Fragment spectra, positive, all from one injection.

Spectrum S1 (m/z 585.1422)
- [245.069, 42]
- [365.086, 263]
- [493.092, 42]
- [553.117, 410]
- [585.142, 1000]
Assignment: Ion formula probably C23H30NaO16+. This scan alone may not settle the call. (p = 0.50). Retention time: 2.1 min.
Annotated peaks: 553.117 = C22H26NaO15+ (CH4O lost); 585.142 = precursor

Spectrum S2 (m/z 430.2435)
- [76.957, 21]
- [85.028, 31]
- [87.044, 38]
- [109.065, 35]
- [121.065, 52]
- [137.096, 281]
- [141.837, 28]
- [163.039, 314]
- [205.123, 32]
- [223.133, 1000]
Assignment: Ion formula probably C21H36NO8+. (p = 0.66). Retention time: 2.3 min.
Annotated peaks: 121.065 = C8H9O+; 137.096 = C9H13O+; 163.039 = C9H7O3+; 223.133 = C13H19O3+

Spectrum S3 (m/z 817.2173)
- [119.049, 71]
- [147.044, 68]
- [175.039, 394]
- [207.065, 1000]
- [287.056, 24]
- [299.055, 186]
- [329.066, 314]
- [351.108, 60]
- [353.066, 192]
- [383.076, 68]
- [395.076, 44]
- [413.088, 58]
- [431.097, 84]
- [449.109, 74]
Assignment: Tentatively 7-O-(6-sinapoylglucosyl)isoorientin, COc1cc(C=CC(=O)OCC2OC(Oc3cc4oc(-c5ccc(O)c(O)c5)cc(=O)c4c(O)c3C3OC(CO)C(O)C(O)C3O)C(O)C(O)C2O)cc(OC)c1O or a related isomer (C38H40O20, [M+H]+). Likely class: Flavonoids. (p = 0.53). Retention time: 2.4 min.
Annotated peaks: 119.049 = C8H7O+; 147.044 = C9H7O2+; 175.039 = C10H7O3+; 207.065 = C11H11O4+; 299.055 = C16H11O6+; 329.066 = C17H13O7+; 351.108 = C17H19O8+; 353.066 = C19H13O7+; 383.076 = C20H15O8+; 395.076 = C21H15O8+; 413.088 = C21H17O9+; 431.097 = C21H19O10+; 449.109 = C21H21O11+
Chance of each structure for C38H40O20 [M+H]+: 7-O-(6-sinapoylglucosyl)isoorientin, COc1cc(C=CC(=O)OCC2OC(Oc3cc4oc(-c5ccc(O)c(O)c5)cc(=O)c4c(O)c3C3OC(CO)C(O)C(O)C3O)C(O)C(O)C2O)cc(OC)c1O (0.27); other (0.73)

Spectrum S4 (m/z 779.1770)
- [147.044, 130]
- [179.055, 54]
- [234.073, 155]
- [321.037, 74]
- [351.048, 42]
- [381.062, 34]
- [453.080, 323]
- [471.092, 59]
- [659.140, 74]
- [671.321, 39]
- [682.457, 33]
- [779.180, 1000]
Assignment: Ion C36H36NaO18+, likely [M+Na]+ of C36H36O18; structure open. This scan alone may not settle the call. (p = 0.73). Retention time: 2.4 min.
Annotated peaks: 147.044 = C9H7O2+; 179.055 = C6H11O6+; 321.037 = C16H10NaO6+; 351.048 = C17H12NaO7+; 381.062 = C20H13O8+; 453.080 = C21H18NaO10+; 779.180 = precursor
Chance of each structure for C36H36O18 [M+Na]+: Isovitexin 7-O-(6'''-caffeoyl)-glucopyranoside, O=C(C=Cc1ccc(O)c(O)c1)OCC1OC(Oc2cc3oc(-c4ccc(O)cc4)cc(=O)c3c(O)c2C2OC(CO)C(O)C(O)C2O)C(O)C(O)C1O (0.09); O=C(C=Cc1ccc(O)c(O)c1)OCC1OC(OC2C(c3c(O)cc4oc(-c5ccc(O)cc5)cc(=O)c4c3O)OC(CO)C(O)C2O)C(O)C(O)C1O (0.05); other (0.86)

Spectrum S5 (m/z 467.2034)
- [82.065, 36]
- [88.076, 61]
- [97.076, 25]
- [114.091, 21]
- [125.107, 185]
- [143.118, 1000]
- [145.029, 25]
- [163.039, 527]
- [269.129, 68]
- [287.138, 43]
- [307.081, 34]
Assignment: Ion formula probably C22H31N2O9+. (p = 0.68). Retention time: 2.5 min.
Annotated peaks: 88.076 = C4H10NO+; 125.107 = C7H13N2+; 143.118 = C7H15N2O+; 163.039 = C9H7O3+; 269.129 = C16H17N2O2+ (C6H14O7 lost)

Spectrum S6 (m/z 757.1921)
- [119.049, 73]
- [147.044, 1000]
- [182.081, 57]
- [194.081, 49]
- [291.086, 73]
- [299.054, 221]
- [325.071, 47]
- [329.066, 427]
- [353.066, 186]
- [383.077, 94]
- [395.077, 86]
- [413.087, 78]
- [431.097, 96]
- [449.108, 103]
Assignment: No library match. Candidate ion formulas, none certain: C31H37N2O20+ 0.10. Retention time: 2.5 min.

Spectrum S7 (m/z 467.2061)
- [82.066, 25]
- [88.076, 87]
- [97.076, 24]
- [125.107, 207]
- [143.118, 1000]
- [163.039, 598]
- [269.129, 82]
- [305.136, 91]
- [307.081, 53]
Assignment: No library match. Candidate ion formulas, none certain: C19H35N2O9S+ 0.34. Fragments with one fitting formula: 143.118 C7H15N2O+, 125.107 C7H13N2+, 88.076 C4H10NO+. Retention time: 2.5 min.

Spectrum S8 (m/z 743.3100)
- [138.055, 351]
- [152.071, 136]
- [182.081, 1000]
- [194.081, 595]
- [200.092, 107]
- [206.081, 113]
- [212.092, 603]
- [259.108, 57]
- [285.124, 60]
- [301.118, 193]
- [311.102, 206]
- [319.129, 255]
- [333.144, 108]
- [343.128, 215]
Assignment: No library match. No confident formula. Fragments with one fitting formula: 152.071 C8H10NO2+, 138.055 C7H8NO2+. Retention time: 2.5 min.

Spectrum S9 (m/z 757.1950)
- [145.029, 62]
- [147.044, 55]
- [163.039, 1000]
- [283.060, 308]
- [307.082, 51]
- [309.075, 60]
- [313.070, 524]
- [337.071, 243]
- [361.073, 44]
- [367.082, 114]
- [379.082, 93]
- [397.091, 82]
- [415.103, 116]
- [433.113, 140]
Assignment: Tentatively O=C(C=Cc1ccc(O)c(O)c1)OCC1OC(OC2C(c3c(O)cc4oc(-c5ccc(O)cc5)cc(=O)c4c3O)OC(CO)C(O)C2O)C(O)C(O)C1O or a related isomer (C36H36O18, [M+H]+). (p = 0.53). Retention time: 2.6 min.
Annotated peaks: 145.029 = C9H5O2+; 147.044 = C9H7O2+; 163.039 = C9H7O3+; 283.060 = C16H11O5+; 307.082 = C15H15O7+; 313.070 = C17H13O6+; 337.071 = C19H13O6+; 367.082 = C20H15O7+; 379.082 = C21H15O7+; 397.091 = C21H17O8+; 415.103 = C21H19O9+; 433.113 = C21H21O10+
Chance of each structure for C36H36O18 [M+H]+: O=C(C=Cc1ccc(O)c(O)c1)OCC1OC(OC2C(c3c(O)cc4oc(-c5ccc(O)cc5)cc(=O)c4c3O)OC(CO)C(O)C2O)C(O)C(O)C1O (0.23); Isovitexin 7-O-(6'''-caffeoyl)-glucopyranoside, O=C(C=Cc1ccc(O)c(O)c1)OCC1OC(Oc2cc3oc(-c4ccc(O)cc4)cc(=O)c3c(O)c2C2OC(CO)C(O)C(O)C2O)C(O)C(O)C1O (0.08); other (0.69)

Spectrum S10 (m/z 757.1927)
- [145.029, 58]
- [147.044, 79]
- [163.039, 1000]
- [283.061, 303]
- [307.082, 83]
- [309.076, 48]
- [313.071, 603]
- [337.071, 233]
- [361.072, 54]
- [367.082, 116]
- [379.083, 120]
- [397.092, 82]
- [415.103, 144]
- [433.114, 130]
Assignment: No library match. Candidate ion formulas, none certain: C43H33O13+ 0.62; C31H37N2O20+ 0.16. If right, neutral C43H32O13, [M+H]+. Under C43H33O13+: peaks explained: 433.114 C21H21O10+, 415.103 C21H19O9+, 397.092 C21H17O8+, 379.083 C21H15O7+, 367.082 C20H15O7+, 361.072 C21H13O6+, 337.071 C19H13O6+, 313.071 C17H13O6+, 309.076 C18H13O5+, 307.082 C15H15O7+, 283.061 C16H11O5+, 163.039 C9H7O3+, 147.044 C9H7O2+, 145.029 C9H5O2+. Retention time: 2.6 min.

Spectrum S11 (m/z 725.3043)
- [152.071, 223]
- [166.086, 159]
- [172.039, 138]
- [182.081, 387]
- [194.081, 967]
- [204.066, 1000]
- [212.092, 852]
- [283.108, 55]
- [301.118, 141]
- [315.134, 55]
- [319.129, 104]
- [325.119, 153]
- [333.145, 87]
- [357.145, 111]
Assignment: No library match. Candidate ion formulas, none certain: C36H45N4O12+ 0.13. Fragments with one fitting formula: 152.071 C8H10NO2+. Retention time: 2.7 min.

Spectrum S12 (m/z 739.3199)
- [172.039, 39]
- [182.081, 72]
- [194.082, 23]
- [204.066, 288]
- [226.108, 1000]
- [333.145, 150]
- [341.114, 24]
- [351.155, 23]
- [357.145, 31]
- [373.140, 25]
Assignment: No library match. Candidate ion formulas, none certain: C37H47N4O12+ 0.14. Retention time: 2.7 min.

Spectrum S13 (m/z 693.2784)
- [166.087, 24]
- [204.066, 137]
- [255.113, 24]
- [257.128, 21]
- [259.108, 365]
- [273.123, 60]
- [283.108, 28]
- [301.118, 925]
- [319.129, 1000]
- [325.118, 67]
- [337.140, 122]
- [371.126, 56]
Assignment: Ion C35H41N4O11+, likely [M+H]+ of C35H40N4O11; structure open. (p = 0.73). Retention time: 2.7 min.
Annotated peaks: 204.066 = C11H10NO3+; 259.108 = C14H15N2O3+; 273.123 = C15H17N2O3+; 301.118 = C16H17N2O4+; 319.129 = C16H19N2O5+; 325.118 = C18H17N2O4+; 337.140 = C16H21N2O6+
Chance of each structure for C35H40N4O11 [M+H]+: COC(=O)C1C(=O)c2c([nH]c(Cc3[nH]c(C=O)c(C)c3CCO)c2C)C1c1[nH]c(C=C2NC(=O)C(C(O)CO)=C2CO)c(C)c1CCC(=O)O (in silico) (0.11); other (0.89)

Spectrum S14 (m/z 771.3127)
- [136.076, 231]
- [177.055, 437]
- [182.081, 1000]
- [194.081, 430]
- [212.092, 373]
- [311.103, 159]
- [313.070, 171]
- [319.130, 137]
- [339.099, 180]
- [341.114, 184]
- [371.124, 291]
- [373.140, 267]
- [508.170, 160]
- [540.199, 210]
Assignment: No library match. No confident formula. Fragments with one fitting formula: 136.076 C8H10NO+. Often a marker: 136.076 (tyrosine immonium); isomers are possible. Retention time: 2.7 min.

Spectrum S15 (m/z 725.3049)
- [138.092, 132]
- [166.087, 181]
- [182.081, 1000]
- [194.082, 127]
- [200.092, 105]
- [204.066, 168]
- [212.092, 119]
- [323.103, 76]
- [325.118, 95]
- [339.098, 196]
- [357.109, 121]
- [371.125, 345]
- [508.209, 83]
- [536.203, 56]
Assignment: Ion formula probably C36H45N4O12+. Another ion of the same compound would help confirm this. (p = 0.58). Retention time: 2.8 min.
Annotated peaks: 138.092 = C8H12NO+; 166.087 = C9H12NO2+; 182.081 = C9H12NO3+; 194.082 = C10H12NO3+; 200.092 = C9H14NO4+; 204.066 = C11H10NO3+; 212.092 = C10H14NO4+; 323.103 = C18H15N2O4+; 325.118 = C18H17N2O4+; 339.098 = C18H15N2O5+; 357.109 = C18H17N2O6+; 371.125 = C19H19N2O6+; 508.209 = C27H30N3O7+; 536.203 = C28H30N3O8+ (C8H15NO4 lost)

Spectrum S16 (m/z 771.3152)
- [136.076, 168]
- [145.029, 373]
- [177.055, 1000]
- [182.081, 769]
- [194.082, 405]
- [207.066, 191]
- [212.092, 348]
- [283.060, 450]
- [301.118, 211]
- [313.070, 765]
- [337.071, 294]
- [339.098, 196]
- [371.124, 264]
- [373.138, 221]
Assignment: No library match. No confident formula. Fragments with one fitting formula: 136.076 C8H10NO+. Often a marker: 136.076 (tyrosine immonium); isomers are possible. Retention time: 2.8 min.

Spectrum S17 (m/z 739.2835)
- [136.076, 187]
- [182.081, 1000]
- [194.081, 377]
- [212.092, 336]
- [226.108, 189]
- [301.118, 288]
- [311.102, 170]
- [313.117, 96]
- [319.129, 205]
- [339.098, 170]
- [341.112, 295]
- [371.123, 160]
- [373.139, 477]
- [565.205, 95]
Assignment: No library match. Candidate ion formulas, none certain: C37H47N4O8S2+ 0.53. If right, neutral C37H46N4O8S2, [M+H]+. Under C37H47N4O8S2+: main product ions: 226.108 C11H16NO4+, 212.092 C10H14NO4+, 194.081 C10H12NO3+, 182.081 C9H12NO3+, 136.076 C8H10NO+. Retention time: 2.8 min.

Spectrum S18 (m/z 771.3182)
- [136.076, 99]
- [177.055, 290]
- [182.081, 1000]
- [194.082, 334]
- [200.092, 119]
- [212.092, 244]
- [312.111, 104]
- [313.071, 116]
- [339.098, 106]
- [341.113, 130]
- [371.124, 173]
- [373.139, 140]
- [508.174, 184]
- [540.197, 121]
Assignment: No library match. No confident formula. Fragments with one fitting formula: 136.076 C8H10NO+. Retention time: 2.8 min.

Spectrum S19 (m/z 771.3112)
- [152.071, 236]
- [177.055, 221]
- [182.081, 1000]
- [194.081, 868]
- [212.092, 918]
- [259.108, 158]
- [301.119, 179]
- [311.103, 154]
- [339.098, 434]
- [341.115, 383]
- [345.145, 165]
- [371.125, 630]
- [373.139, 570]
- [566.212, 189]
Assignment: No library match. No confident formula. Fragments with one fitting formula: 152.071 C8H10NO2+. Retention time: 2.8 min.

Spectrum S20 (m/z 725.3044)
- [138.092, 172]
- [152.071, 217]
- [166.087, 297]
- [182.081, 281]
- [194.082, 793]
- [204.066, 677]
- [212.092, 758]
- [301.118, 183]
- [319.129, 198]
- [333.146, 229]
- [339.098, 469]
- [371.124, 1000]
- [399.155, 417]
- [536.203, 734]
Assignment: Ion formula probably C36H45N4O12+. Another ion of the same compound would help confirm this. (p = 0.59). Retention time: 2.9 min.
Annotated peaks: 138.092 = C8H12NO+; 152.071 = C8H10NO2+; 166.087 = C9H12NO2+; 182.081 = C9H12NO3+; 194.082 = C10H12NO3+; 204.066 = C11H10NO3+; 212.092 = C10H14NO4+; 301.118 = C16H17N2O4+; 319.129 = C16H19N2O5+; 333.146 = C17H21N2O5+; 339.098 = C18H15N2O5+; 371.124 = C19H19N2O6+; 399.155 = C21H23N2O6+; 536.203 = C28H30N3O8+ (C8H15NO4 lost)

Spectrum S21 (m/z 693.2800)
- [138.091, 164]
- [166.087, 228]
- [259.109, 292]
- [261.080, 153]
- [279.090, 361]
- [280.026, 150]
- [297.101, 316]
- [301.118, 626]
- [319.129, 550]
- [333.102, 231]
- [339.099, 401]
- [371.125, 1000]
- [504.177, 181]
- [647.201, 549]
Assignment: Ion formula probably C35H41N4O11+. This scan alone may not settle the call. (p = 0.71). Retention time: 2.9 min.
Annotated peaks: 138.091 = C8H12NO+; 166.087 = C9H12NO2+; 259.109 = C14H15N2O3+; 297.101 = C17H15NO4+•; 301.118 = C16H17N2O4+; 319.129 = C16H19N2O5+; 371.125 = C19H19N2O6+; 504.177 = C27H26N3O7+ (C8H15NO4 lost)

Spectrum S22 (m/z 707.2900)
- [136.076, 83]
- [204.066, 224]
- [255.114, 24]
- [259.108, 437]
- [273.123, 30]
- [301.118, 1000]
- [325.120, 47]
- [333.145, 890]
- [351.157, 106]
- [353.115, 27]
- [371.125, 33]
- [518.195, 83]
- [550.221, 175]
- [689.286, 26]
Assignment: Ion formula probably C36H43N4O11+. This scan alone may not settle the call. (p = 0.70). Retention time: 3.0 min.
Annotated peaks: 136.076 = C8H10NO+; 204.066 = C11H10NO3+; 259.108 = C14H15N2O3+; 301.118 = C16H17N2O4+; 333.145 = C17H21N2O5+; 351.157 = C20H21N3O3+•

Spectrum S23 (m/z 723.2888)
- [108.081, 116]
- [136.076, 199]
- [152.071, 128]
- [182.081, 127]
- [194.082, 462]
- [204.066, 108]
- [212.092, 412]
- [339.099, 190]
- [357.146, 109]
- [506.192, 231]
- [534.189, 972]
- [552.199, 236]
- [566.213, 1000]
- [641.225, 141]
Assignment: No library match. No confident formula. Fragments with one fitting formula: 152.071 C8H10NO2+, 136.076 C8H10NO+, 108.081 C7H10N+. Often a marker: 136.076 (tyrosine immonium); isomers are possible. Retention time: 3.1 min.

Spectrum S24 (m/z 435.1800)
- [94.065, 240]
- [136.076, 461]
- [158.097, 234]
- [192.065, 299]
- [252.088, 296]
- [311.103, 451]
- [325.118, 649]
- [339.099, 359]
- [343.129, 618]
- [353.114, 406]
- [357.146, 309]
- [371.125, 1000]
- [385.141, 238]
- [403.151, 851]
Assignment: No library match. No confident formula. Fragments with one fitting formula: 158.097 C11H12N+, 136.076 C8H10NO+, 94.065 C6H8N+. Often a marker: 136.076 (tyrosine immonium); isomers are possible. Retention time: 3.1 min.

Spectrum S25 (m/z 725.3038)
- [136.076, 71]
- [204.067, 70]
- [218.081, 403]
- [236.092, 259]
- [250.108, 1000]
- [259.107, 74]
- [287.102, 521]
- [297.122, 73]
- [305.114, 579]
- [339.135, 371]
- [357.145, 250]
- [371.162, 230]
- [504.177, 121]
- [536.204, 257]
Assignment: Ion formula probably C36H45N4O12+. Another ion of the same compound would help confirm this. (p = 0.77). Retention time: 3.2 min.
Annotated peaks: 136.076 = C8H10NO+; 204.067 = C11H10NO3+; 218.081 = C12H12NO3+; 236.092 = C12H14NO4+; 250.108 = C13H16NO4+; 259.107 = C14H15N2O3+; 305.114 = C15H17N2O5+; 339.135 = C19H19N2O4+; 357.145 = C19H21N2O5+; 371.162 = C20H23N2O5+; 504.177 = C27H26N3O7+; 536.204 = C28H30N3O8+ (C8H15NO4 lost)

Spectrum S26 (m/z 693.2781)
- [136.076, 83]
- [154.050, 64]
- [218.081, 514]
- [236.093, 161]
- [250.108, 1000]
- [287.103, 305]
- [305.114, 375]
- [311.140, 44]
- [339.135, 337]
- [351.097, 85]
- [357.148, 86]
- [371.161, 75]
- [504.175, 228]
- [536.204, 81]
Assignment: Ion formula probably C35H41N4O11+. Another ion of the same compound would help confirm this. (p = 0.86). Retention time: 3.2 min.
Annotated peaks: 136.076 = C8H10NO+; 154.050 = C7H8NO3+; 218.081 = C12H12NO3+; 236.093 = C12H14NO4+; 250.108 = C13H16NO4+; 287.103 = C15H15N2O4+; 305.114 = C15H17N2O5+; 311.140 = C18H19N2O3+; 339.135 = C19H19N2O4+; 351.097 = C19H15N2O5+; 371.161 = C20H23N2O5+; 536.204 = C28H30N3O8+ (C7H11NO3 lost)

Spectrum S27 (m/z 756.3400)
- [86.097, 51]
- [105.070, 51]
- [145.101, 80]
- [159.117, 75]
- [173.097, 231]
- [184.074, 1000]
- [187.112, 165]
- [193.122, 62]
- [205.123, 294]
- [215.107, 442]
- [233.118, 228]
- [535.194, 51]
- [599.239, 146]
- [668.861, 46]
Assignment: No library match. No confident formula. Fragments with one fitting formula: 159.117 C12H15+, 145.101 C11H13+, 105.070 C8H9+, 86.097 C5H12N+. Retention time: 3.3 min.

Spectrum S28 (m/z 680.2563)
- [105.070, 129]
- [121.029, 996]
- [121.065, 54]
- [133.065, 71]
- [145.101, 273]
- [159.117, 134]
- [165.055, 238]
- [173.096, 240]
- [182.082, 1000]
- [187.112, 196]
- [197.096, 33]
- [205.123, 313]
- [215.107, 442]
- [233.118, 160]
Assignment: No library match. Candidate ion formulas, none certain: C32H42NO15+ 0.78. If right, neutral C32H38O15, [M+NH4]+. Under C32H42NO15+: fragment formulas: 233.118 C14H17O3+, 215.107 C14H15O2+, 205.123 C13H17O2+, 187.112 C13H15O+, 182.082 C9H12NO3+, 173.096 C12H13O+, 165.055 C9H9O3+, 159.117 C12H15+, 145.101 C11H13+, 133.065 C9H9O+, 121.065 C8H9O+, 121.029 C7H5O2+, 105.070 C8H9+. Retention time: 3.3 min.

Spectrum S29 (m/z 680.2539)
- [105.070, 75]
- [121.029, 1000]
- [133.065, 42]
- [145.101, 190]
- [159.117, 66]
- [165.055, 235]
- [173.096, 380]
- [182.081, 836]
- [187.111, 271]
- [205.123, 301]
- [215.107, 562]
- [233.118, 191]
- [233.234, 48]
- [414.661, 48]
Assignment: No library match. Candidate ion formulas, none certain: C30H43NNaO15+ 0.27; C32H42NO15+ 0.11. Fragments with one fitting formula: 159.117 C12H15+, 145.101 C11H13+, 105.070 C8H9+. Retention time: 3.3 min.

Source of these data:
Species: Cucumis melo (melon)
MS platform: Q Exactive
Study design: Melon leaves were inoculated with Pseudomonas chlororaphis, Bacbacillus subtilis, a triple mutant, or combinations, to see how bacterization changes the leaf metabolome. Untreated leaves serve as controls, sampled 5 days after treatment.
Time: 5 days
Material: leaves
Treatment: Bacillus subtilis triple mutant alone
Study: bacterized leaves
Keywords: Leaves changes after bacterization
